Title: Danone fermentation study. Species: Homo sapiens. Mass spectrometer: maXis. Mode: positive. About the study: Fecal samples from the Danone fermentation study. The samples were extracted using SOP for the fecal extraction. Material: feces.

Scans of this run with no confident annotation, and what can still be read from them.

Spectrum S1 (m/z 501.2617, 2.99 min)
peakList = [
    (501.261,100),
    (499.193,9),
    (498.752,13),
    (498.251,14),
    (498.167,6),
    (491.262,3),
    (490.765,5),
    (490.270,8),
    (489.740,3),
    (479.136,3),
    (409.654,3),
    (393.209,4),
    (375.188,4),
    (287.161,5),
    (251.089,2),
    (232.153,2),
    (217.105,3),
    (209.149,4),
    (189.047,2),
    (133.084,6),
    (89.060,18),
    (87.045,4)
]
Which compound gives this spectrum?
Ion formula probably C30H38NaO5+. Another ion of the same compound would help confirm this.

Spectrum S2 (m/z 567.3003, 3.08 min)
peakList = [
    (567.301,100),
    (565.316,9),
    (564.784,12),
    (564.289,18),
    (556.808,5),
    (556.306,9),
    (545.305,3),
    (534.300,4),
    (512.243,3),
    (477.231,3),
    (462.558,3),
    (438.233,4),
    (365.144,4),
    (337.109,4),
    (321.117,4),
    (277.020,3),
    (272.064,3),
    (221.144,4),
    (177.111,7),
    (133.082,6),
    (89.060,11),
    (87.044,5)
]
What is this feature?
Fragments with one fitting formula: 89.060 C4H9O2+, 87.044 C4H7O2+. Commonly read as 89.060 (polyethylene glycol unit), though other structures fit. No confident formula. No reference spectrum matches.

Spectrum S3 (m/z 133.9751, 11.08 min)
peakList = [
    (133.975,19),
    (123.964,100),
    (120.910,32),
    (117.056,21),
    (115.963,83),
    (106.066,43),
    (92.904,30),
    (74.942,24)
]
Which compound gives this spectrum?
Reads as inorganic or metal-containing ion. A better scan would help confirm this.

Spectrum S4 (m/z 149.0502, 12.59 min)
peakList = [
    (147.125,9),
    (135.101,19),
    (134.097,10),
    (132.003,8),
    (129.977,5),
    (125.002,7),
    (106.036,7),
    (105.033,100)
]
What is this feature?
No confident formula. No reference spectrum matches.
